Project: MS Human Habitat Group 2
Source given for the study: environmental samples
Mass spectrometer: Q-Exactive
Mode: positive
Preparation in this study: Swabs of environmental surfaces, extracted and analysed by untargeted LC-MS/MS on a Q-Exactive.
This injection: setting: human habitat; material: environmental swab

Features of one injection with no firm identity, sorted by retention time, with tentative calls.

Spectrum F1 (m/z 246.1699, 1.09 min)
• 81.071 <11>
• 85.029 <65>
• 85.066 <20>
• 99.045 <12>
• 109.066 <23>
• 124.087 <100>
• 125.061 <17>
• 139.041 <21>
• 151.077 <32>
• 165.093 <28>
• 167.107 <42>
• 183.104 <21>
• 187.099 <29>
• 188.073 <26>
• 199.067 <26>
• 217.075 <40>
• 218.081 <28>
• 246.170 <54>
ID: Ion formula probably C12H24NO4+.

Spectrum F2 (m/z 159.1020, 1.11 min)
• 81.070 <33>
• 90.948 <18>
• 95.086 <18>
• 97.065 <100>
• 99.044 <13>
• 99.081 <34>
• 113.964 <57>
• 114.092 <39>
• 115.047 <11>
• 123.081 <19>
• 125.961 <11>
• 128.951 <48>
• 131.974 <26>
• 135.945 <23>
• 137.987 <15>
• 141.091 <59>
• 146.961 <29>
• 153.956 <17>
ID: C8H15O3+; most likely C8H14O3 as [M+H]+. No structure assigned. Some main peaks are unassigned, so the spectrum may be mixed.

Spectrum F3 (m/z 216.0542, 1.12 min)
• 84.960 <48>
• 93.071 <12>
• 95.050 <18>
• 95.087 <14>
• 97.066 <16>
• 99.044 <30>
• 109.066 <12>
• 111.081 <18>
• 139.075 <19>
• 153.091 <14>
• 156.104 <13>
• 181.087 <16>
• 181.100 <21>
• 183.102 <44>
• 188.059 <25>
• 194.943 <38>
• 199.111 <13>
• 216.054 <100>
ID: Losses from the precursor: CO to 188.059. Low-mass fragments fit 111.081 C7H11O+, 99.044 C5H7O2+, 95.050 C6H7O+. No formula scored well. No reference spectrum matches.

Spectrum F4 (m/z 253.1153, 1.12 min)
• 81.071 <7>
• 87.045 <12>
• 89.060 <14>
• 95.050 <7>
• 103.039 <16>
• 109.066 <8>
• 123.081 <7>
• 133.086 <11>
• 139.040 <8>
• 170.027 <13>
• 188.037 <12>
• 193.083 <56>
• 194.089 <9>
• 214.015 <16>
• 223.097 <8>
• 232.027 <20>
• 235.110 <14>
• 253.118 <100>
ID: Low-mass fragments fit 103.039 C4H7O3+, 89.060 C4H9O2+, 87.045 C4H7O2+. Possible markers: 89.060 (polyethylene glycol unit). No formula scored well. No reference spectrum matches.

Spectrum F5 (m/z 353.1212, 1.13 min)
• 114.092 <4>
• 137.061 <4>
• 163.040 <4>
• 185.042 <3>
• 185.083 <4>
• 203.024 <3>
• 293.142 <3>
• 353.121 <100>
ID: Ion formula probably C15H22NaO8+. This ion alone may not settle the call.

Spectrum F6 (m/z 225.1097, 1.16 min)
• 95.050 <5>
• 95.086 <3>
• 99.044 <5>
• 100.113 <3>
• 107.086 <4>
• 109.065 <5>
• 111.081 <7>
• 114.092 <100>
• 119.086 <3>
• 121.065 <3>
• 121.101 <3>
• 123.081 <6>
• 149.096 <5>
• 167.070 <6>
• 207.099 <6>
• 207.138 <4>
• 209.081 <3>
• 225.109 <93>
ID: Ion formula probably C10H18NaO4+. Some main peaks are unassigned, so the spectrum may be mixed.

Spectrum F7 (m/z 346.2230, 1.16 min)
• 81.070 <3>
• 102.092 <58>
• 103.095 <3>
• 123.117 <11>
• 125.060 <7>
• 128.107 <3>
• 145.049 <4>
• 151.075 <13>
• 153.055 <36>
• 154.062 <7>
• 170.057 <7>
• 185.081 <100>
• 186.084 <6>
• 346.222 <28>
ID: C17H32NO6+; most likely C17H31NO6 as [M+H]+. No structure assigned. This scan alone may not settle the call. Estimated probability 0.88.
Peak assignments: 102.092 C5H12NO+; 123.117 C9H15+; 125.060 C7H9O2+; 151.075 C9H11O2+; 153.055 C8H9O3+; 185.081 C9H13O4+; 346.222 C17H32NO6+ (precursor)
Ranked candidates for C17H31NO6 [M+H]+: CC1(C)CC(OC(=O)CCC(=O)OCCO)CC(C)(C)N1CCO (in silico) 13%; CC1(C)CC(OCCOC(=O)CCC(=O)O)CC(C)(C)N1CCO (in silico) 4%; not listed 83%

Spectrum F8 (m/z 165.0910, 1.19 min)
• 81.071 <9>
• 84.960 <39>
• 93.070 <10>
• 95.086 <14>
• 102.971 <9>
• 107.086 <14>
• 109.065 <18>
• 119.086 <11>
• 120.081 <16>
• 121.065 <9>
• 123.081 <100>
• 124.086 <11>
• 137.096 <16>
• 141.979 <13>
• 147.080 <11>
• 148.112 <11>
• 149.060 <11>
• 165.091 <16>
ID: Losses from the precursor: H2O to 147.080, CO to 137.096, CH2O2 to 119.086. Low-mass fragments fit 121.065 C8H9O+, 120.081 C8H10N+, 119.086 C9H11+, 109.065 C7H9O+, 107.086 C8H11+, 95.086 C7H11+, 93.070 C7H9+, 81.071 C6H9+. Possible markers: 120.081 (phenylalanine immonium). No formula scored well. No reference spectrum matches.

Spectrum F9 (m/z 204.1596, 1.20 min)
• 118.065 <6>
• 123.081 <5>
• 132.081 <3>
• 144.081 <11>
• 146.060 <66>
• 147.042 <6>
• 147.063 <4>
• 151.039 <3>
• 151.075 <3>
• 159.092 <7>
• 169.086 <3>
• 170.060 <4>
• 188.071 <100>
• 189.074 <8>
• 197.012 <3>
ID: Ion formula probably C10H22NO3+. The call may need more than this one scan. Some main peaks are unassigned, so the spectrum may be mixed.

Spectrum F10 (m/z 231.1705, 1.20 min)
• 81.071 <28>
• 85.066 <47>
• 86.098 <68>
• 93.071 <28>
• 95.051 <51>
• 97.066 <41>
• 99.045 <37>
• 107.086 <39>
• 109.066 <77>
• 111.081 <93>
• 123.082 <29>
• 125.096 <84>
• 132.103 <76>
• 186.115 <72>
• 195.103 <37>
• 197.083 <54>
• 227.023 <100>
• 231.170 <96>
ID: Ion formula C11H23N2O3+; adduct and structure open. This scan alone may not settle the call.

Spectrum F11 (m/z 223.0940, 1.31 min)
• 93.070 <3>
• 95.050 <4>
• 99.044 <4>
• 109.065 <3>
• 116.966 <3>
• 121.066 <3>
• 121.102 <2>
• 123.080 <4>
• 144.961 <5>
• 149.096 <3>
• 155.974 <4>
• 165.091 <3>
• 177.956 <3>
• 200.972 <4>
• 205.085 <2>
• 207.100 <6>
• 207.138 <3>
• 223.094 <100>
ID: Ion formula probably C10H16NaO4+.

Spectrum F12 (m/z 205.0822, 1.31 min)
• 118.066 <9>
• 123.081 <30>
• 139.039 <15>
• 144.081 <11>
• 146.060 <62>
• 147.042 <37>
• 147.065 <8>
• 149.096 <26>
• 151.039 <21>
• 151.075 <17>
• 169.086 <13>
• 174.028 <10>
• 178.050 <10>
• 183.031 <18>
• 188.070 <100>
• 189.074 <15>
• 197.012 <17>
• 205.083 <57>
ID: Ion formula probably C10H14NaO3+. Some main peaks are unassigned, so the spectrum may be mixed.

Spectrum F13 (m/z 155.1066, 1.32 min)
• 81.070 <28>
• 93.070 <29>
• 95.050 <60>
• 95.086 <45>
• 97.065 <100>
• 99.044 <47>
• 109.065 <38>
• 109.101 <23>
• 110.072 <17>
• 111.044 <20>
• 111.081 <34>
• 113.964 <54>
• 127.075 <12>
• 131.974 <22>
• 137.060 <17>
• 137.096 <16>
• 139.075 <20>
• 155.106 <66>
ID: C9H15O2+; most likely C9H14O2 as [M+H]+. No structure assigned. Estimated probability 0.84.
Peak assignments: 81.070 C6H9+ loss of C3H6O2; 93.070 C7H9+ loss of C2H6O2; 95.050 C6H7O+ loss of C3H8O; 95.086 C7H11+ loss of C2H4O2; 97.065 C6H9O+ loss of C3H6O; 99.044 C5H7O2+ loss of C4H8; 109.065 C7H9O+ loss of C2H6O; 109.101 C8H13+ loss of CH2O2; 111.044 C6H7O2+ loss of C3H8; 111.081 C7H11O+ loss of C2H4O; 127.075 C7H11O2+ loss of C2H4; 137.096 C9H13O+ loss of H2O; 139.075 C8H11O2+ loss of CH4; 155.106 C9H15O2+ (precursor)

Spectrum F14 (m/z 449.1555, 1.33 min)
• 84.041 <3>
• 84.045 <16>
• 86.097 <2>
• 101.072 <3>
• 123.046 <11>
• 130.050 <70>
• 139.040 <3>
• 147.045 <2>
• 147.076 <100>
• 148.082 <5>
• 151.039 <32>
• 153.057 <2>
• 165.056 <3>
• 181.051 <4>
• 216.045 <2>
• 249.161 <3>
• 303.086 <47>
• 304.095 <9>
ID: C21H25N2O9+; most likely C21H24N2O9 as [M+H]+. No structure assigned. Estimated probability 0.88.
Peak assignments: 84.045 C4H6NO+; 130.050 C5H8NO3+; 147.076 C5H11N2O3+; 151.039 C8H7O3+; 303.086 C16H15O6+
Ranked candidates for C21H24N2O9 [M+H]+: NC(=O)CCC(NCc1c(O)cc(O)c2c1OC(c1ccc(O)c(O)c1)C(O)C2)C(=O)O (in silico) 15%; not listed 85%

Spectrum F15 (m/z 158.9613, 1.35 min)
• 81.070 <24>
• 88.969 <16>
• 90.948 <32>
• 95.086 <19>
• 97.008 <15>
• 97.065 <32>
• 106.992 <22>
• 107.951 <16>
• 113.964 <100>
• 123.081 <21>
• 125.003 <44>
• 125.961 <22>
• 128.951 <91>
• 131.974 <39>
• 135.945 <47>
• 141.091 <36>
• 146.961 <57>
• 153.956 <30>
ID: Reads as inorganic or metal-containing ion. Estimated probability 0.80.

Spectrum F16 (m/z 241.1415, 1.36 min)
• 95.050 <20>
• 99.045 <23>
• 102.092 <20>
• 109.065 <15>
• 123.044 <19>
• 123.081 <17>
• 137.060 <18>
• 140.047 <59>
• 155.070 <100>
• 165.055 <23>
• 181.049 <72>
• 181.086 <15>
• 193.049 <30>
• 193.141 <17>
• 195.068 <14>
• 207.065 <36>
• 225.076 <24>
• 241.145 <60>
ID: Low-mass fragments fit 102.092 C5H12NO+. No formula scored well. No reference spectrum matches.

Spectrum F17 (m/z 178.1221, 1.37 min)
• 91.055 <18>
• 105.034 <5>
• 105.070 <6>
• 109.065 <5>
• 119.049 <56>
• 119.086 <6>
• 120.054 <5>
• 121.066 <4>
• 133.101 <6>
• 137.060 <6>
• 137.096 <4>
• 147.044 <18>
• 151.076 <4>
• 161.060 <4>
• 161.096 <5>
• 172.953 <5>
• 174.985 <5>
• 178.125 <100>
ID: Losses from the precursor: C3H9N to 119.049. Low-mass fragments fit 137.096 C9H13O+, 133.101 C10H13+, 119.086 C9H11+, 109.065 C7H9O+, 105.070 C8H9+, 91.055 C7H7+. Possible markers: 91.055 (benzyl or tropylium). No formula scored well. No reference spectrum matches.

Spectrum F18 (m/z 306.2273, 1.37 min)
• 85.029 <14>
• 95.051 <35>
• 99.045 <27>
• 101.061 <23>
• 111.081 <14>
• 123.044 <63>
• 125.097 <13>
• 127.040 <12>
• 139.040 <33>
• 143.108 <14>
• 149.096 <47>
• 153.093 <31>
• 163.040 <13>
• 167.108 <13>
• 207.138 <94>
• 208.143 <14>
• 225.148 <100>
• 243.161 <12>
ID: Ion formula probably C15H32NO5+. The call may need more than this one scan. Estimated probability 0.61.
Peak assignments: 85.029 C4H5O2+; 111.081 C7H11O+; 123.044 C7H7O2+; 143.108 C8H15O2+; 149.096 C10H13O+; 207.138 C13H19O2+ loss of C2H13NO3; 225.148 C13H21O3+ loss of C2H11NO2

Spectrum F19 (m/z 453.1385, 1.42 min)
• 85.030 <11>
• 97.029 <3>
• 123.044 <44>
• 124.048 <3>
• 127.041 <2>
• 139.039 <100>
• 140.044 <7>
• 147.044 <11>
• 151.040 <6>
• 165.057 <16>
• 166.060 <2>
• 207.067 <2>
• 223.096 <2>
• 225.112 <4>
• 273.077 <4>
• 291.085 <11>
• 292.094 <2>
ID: [M+H]+ of C21H24O11; a weak lead is Catechin 7-O-glucopyranoside, OCC1OC(Oc2cc(O)c3c(c2)OC(c2ccc(O)c(O)c2)C(O)C3)C(O)C(O)C1O or something close to it. Likely class: Flavonoids. Estimated probability 0.50.
Peak assignments: 123.044 C7H7O2+; 139.039 C7H7O3+; 147.044 C9H7O2+
Ranked candidates for C21H24O11 [M+H]+: Catechin 7-O-glucopyranoside, OCC1OC(Oc2cc(O)c3c(c2)OC(c2ccc(O)c(O)c2)C(O)C3)C(O)C(O)C1O 50%; Catechin-5-O-glucoside, OCC1OC(Oc2cc(O)cc3c2CC(O)C(c2ccc(O)c(O)c2)O3)C(O)C(O)C1O 17%; Catechin 4'-O-glucopyranoside, OCC1OC(Oc2ccc(C3Oc4cc(O)cc(O)c4CC3O)cc2O)C(O)C(O)C1O 7%; Catechin 3'-glucoside, OCC1OC(Oc2cc(C3Oc4cc(O)cc(O)c4CC3O)ccc2O)C(O)C(O)C1O 5%; not listed 21%

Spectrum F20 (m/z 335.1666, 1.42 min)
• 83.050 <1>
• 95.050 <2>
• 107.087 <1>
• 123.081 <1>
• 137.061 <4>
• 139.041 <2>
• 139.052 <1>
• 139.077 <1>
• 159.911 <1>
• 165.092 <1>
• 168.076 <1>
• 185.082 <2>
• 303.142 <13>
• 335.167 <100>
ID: Losses from the precursor: CH4O to 303.142. Low-mass fragments fit 168.076 C7H10N3O2+, 137.061 C8H9O2+. No formula scored well. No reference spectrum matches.

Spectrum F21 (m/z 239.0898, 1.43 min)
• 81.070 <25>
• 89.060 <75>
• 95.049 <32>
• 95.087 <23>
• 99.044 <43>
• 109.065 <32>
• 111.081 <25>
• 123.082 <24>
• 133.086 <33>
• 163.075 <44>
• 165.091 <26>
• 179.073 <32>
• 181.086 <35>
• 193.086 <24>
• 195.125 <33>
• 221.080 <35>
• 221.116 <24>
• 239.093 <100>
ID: Losses from the precursor: H2O to 221.080, CH2O2 to 193.086, C2H2O3 to 165.091. Low-mass fragments fit 111.081 C7H11O+, 109.065 C7H9O+, 99.044 C5H7O2+, 95.049 C6H7O+, 89.060 C4H9O2+, 81.070 C6H9+. Possible markers: 89.060 (polyethylene glycol unit). No formula scored well. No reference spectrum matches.

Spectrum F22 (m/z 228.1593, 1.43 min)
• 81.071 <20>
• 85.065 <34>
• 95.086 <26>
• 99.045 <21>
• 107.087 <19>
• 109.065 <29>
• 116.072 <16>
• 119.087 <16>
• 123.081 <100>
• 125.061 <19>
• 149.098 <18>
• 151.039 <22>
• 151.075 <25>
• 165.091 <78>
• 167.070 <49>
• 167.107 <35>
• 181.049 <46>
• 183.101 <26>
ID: C12H22NO3+; most likely C12H18O3 as [M+NH4]+. No structure assigned.

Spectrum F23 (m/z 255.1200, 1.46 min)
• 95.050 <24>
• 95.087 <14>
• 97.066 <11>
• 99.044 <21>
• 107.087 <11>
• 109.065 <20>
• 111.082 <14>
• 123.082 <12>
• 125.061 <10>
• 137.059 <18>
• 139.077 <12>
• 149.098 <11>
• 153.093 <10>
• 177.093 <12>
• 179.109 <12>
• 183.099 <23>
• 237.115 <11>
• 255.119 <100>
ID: Ion formula probably C11H20NaO5+. The call may need more than this one scan.

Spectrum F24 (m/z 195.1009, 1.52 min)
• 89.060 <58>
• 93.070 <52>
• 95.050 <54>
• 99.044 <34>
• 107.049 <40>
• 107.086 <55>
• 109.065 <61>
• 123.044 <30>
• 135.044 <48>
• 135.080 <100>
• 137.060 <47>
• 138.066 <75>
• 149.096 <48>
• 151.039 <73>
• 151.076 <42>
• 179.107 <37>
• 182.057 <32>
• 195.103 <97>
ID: C11H15O3+; most likely C11H14O3 as [M+H]+. No structure assigned. Estimated probability 0.89.
Peak assignments: 93.070 C7H9+; 95.050 C6H7O+; 99.044 C5H7O2+ loss of C6H8O; 107.049 C7H7O+ loss of C4H8O2; 107.086 C8H11+ loss of C3H4O3; 109.065 C7H9O+ loss of C4H6O2; 123.044 C7H7O2+ loss of C4H8O; 135.044 C8H7O2+ loss of C3H8O; 137.060 C8H9O2+ loss of C3H6O; 149.096 C10H13O+ loss of CH2O2; 151.039 C8H7O3+ loss of C3H8; 151.076 C9H11O2+ loss of C2H4O; 195.103 C11H15O3+ (precursor)

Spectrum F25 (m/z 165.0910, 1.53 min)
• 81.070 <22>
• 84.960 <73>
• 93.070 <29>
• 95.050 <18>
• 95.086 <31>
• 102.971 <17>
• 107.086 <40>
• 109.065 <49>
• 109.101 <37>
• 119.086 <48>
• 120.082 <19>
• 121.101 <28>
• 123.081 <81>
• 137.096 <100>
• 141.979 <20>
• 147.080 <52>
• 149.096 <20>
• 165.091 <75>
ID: Losses from the precursor: H2O to 147.080, CO to 137.096, CH2O2 to 119.086. Low-mass fragments fit 119.086 C9H11+, 109.101 C8H13+, 109.065 C7H9O+, 107.086 C8H11+, 95.086 C7H11+, 95.050 C6H7O+, 93.070 C7H9+, 81.070 C6H9+. No formula scored well. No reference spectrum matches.
